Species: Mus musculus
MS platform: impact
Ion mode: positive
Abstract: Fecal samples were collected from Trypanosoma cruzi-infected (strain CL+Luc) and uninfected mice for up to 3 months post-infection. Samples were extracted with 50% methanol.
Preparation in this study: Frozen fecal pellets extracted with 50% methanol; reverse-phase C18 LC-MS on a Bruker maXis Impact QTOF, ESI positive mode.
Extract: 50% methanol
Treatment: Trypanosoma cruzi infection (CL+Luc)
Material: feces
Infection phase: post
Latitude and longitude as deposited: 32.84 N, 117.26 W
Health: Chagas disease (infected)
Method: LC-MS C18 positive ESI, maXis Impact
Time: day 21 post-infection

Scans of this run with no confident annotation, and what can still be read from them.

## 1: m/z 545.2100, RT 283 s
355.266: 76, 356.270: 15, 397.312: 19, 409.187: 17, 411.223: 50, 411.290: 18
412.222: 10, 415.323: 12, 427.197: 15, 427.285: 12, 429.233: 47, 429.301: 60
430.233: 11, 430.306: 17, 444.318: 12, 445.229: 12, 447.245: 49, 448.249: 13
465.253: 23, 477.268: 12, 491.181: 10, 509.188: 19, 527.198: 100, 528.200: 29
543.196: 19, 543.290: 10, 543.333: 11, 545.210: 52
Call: Losses from the precursor: H2O to 527.198, 2 H2O to 509.188, 3 H2O to 491.181, SO3 to 465.253.

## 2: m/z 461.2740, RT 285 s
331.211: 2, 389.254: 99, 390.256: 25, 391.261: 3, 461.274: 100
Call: C21H42NaO9+; most likely C21H42O9 as [M+Na]+. No structure assigned.
Ranked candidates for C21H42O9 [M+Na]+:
  CC(O)COC(C)COC(C)COC(C)COC(C)COC(C)COCCC(=O)O: 0.24
  CC(O)COC(C)COC(C)COC(C)COC(C)COC(C)COC(C)C(=O)O (in silico): 0.11
  other: 0.65

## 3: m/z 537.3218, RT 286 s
85.036: 14, 126.028: 27, 144.108: 8, 145.109: 2, 162.119: 3, 205.200: 3
223.211: 5, 251.205: 3, 268.230: 3, 269.215: 3, 287.226: 19, 288.229: 3
325.241: 8 = C19H33O4+, 326.244: 2, 353.236: 4, 355.267: 2, 358.209: 9 = C18H32NO4S+ (loss of C7H17NO4), 359.211: 2
371.249: 2, 376.218: 6 = C18H34NO5S+ (loss of C7H15NO3), 410.292: 3, 411.324: 11 = C23H43N2O4+ (loss of C2H6O4S), 412.309: 69 = C23H42NO5+ (loss of C2H7NO3S), 413.313: 18
414.315: 3, 463.289: 2, 535.310: 10, 537.323: 100 = C25H49N2O8S+ (precursor)
Call: C25H49N2O8S+; most likely C25H48N2O8S as [M+H]+. No structure assigned.
Ranked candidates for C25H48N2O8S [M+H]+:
  C[N+](C)(C)CC(CC(=O)[O-])OC(=O)CCCCCCCCCCCCCCC(=O)NCCS(=O)(=O)O (in silico): 0.22
  other: 0.78

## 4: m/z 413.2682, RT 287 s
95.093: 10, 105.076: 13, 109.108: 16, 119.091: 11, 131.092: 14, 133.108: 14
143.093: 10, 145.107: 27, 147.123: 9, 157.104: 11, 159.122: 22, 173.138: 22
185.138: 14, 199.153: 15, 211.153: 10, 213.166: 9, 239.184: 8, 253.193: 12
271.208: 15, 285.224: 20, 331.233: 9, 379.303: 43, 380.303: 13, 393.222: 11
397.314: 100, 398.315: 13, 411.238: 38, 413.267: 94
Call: Ion formula probably C24H38NaO4+. Much of the strong signal is not assigned to this ion.

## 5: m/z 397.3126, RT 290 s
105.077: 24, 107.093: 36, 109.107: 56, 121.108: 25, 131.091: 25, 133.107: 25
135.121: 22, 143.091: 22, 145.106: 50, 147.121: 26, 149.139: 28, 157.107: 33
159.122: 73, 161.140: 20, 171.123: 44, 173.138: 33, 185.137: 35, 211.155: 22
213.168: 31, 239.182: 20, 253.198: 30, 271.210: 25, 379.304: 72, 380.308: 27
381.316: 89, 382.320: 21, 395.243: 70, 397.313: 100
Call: Composition C27H41O2+; not identified further. A better scan would help confirm this. Much of the strong signal is not assigned to this ion.

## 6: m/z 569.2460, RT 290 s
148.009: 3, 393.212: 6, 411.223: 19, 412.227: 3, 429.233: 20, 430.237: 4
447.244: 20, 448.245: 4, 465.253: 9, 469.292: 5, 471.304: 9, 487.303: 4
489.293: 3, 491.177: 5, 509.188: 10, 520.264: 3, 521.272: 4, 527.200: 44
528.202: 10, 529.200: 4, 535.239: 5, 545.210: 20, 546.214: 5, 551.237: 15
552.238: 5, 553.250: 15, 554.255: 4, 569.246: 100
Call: Losses from the precursor: H2O to 551.237, C3H6 to 527.200, C6H8O6 to 393.212.

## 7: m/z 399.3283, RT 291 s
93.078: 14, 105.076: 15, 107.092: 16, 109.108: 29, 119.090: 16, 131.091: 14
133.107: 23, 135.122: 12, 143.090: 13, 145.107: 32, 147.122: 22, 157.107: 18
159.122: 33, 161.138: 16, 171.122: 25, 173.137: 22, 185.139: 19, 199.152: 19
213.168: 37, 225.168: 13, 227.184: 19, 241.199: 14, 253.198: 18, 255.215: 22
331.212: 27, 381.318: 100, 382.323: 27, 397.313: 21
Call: Ion formula probably C27H43O2+. A better scan would help confirm this. Much of the strong signal is not assigned to this ion.

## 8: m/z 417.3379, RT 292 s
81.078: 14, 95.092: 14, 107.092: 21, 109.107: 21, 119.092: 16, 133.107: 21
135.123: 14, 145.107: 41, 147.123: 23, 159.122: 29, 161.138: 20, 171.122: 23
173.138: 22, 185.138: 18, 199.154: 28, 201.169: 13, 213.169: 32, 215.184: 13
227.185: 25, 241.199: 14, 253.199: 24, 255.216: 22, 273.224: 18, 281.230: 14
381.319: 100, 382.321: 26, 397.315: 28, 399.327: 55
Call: C27H45O3+; most likely C27H44O3 as [M+H]+. No structure assigned. Much of the strong signal is not assigned to this ion.

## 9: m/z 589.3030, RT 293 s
299.143: 20, 300.147: 3, 301.158: 4 = C17H21N2O3+, 333.186: 5 = C23H25O2+, 343.168: 10 = C19H23N2O4+, 344.174: 3
346.195: 9 = C22H24N3O+, 347.199: 2, 348.210: 18 = C22H26N3O+, 349.214: 5, 392.198: 11 = C23H26N3O3+ (loss of C10H15NO3), 393.202: 3
405.209: 6 = C26H29O4+ (loss of C7H12N4O2), 406.215: 17 = C24H28N3O3+ (loss of C9H13NO3), 407.218: 5, 420.232: 2, 421.239: 19, 422.243: 7
447.218: 7 = C28H31O5+ (loss of C5H10N4O), 448.219: 3, 464.221: 100, 465.227: 90 = C28H33O6+ (loss of C5H8N4), 466.235: 91 = C26H32N3O5+ (loss of C7H9NO), 467.239: 22
468.243: 4, 571.272: 3, 589.304: 32 = C33H41N4O6+ (precursor)
Call: C33H41N4O6+; most likely C33H40N4O6 as [M+H]+. No structure assigned.
Ranked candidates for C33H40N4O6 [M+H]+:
  CC=C1C(=CC2=NC(=Cc3[nH]c(CC4NC(=O)C(CC)=C4C)c(C)c3CCC(=O)O)C(CCC(=O)O)=C2C)NC(=O)C1C (in silico): 0.13
  other: 0.87

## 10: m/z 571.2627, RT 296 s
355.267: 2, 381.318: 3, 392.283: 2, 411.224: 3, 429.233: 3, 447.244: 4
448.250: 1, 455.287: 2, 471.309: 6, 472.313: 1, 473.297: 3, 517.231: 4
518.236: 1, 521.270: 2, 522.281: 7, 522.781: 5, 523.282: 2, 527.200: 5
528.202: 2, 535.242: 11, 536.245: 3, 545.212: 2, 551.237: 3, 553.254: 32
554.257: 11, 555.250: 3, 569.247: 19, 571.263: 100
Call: Losses from the precursor: H2O to 553.254, 2 H2O to 535.242, 3 H2O to 517.231.

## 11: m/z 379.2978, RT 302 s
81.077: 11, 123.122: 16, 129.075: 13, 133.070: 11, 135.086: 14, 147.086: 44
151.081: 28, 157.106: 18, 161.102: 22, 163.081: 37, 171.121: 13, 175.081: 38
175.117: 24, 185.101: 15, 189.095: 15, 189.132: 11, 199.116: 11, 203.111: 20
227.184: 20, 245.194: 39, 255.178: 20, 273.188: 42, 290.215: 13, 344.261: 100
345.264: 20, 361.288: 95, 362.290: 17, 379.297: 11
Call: Ion formula probably C22H39N2O3+. A better scan would help confirm this. Much of the strong signal is not assigned to this ion.

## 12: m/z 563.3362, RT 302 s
85.036: 8, 95.092: 2, 121.107: 5, 126.028: 23, 133.106: 1, 135.122: 5
144.107: 8, 147.122: 2, 149.137: 2, 161.137: 2, 162.118: 3, 165.133: 1
241.199: 2, 259.210: 3, 276.237: 1, 277.220: 19, 278.223: 4, 361.240: 4 = C19H37O4S+
379.250: 6 = C22H35O5+ (loss of C5H16N2O3S), 380.253: 2, 384.222: 5 = C20H34NO4S+ (loss of C7H17NO4), 402.233: 5 = C20H36NO5S+ (loss of C7H15NO3), 437.338: 11 = C25H45N2O4+ (loss of C2H6O4S), 438.324: 65
439.327: 19, 440.329: 3, 504.264: 1, 563.337: 100 = C27H51N2O8S+ (precursor)
Call: C27H51N2O8S+; most likely C27H50N2O8S as [M+H]+. No structure assigned.
Ranked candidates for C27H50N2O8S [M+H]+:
  C[N+](C)(C)CC(CC(=O)[O-])OC(=O)CCCCCCCC=CCCCCCCCC(=O)NCCS(=O)(=O)O (in silico): 0.18
  other: 0.82

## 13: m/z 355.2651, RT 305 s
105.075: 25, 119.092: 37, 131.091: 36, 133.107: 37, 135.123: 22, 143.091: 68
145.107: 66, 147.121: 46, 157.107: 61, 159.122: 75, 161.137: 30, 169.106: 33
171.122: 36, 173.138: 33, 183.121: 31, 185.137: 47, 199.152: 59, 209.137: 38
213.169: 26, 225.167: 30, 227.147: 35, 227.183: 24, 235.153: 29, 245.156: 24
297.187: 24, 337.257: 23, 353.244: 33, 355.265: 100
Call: Composition C24H35O2+; not identified further. Much of the strong signal is not assigned to this ion.

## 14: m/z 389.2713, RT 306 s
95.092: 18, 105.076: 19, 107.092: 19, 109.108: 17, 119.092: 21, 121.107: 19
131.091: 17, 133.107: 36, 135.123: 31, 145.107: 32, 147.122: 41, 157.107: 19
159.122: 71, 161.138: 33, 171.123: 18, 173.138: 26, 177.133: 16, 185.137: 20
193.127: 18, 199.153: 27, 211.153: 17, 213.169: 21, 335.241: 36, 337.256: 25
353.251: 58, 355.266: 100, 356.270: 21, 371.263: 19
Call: Composition C24H37O4+; not identified further. Much of the strong signal is not assigned to this ion.

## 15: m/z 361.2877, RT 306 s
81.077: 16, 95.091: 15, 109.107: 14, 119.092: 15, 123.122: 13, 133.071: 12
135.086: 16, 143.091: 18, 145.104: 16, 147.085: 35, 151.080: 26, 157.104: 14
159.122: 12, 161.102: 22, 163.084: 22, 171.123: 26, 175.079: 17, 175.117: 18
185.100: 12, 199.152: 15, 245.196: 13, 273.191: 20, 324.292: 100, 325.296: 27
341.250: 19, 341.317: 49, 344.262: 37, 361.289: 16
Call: Composition C22H37N2O2+; not identified further. A better scan would help confirm this. Much of the strong signal is not assigned to this ion.

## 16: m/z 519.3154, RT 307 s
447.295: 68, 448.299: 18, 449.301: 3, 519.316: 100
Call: C24H48NaO10+; most likely C24H48O10 as [M+Na]+. No structure assigned. Class: Carboxylic acids and derivatives.
Ranked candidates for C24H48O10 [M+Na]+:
  CC(O)COC(C)COC(C)COC(C)COC(C)COC(C)COC(C)COCCC(=O)O: 0.22
  CC(O)COC(C)COC(C)COC(C)COC(C)COC(C)COC(C)COC(C)C(=O)O (in silico): 0.04
  CCCCCCCOCCOCCOCCOCCOCCOCCOCCOCCC(=O)O: 0.03
  CC(CO)OCC(C)OCC(C)OCC(C)OCC(C)OCC(C)OCC(C)OCCC(=O)O (in silico): 0.03
  other: 0.68

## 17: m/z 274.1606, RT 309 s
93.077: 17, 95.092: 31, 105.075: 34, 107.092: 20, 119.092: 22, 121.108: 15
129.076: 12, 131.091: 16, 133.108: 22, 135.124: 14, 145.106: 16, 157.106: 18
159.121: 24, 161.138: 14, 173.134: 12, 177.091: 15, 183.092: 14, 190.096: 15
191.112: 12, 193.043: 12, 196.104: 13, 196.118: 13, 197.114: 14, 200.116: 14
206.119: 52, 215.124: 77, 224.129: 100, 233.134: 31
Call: By mass alone: 173.134 C13H17+.

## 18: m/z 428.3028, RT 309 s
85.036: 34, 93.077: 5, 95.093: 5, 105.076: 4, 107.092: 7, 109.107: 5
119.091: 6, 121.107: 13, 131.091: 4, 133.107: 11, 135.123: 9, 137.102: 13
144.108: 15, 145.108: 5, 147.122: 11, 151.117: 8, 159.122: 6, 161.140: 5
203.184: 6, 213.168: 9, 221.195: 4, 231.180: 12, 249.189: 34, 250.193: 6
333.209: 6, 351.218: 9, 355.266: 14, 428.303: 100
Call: Ion formula probably C23H42NO6+. A better scan would help confirm this.

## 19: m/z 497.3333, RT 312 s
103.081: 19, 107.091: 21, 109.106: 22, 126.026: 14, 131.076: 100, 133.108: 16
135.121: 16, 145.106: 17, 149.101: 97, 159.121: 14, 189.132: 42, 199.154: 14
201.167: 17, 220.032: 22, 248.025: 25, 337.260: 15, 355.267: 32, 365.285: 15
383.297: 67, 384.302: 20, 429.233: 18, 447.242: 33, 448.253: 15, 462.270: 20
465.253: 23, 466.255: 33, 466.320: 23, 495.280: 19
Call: Ion formula probably C24H49O10+. This ion alone may not settle the call. Much of the strong signal is not assigned to this ion.
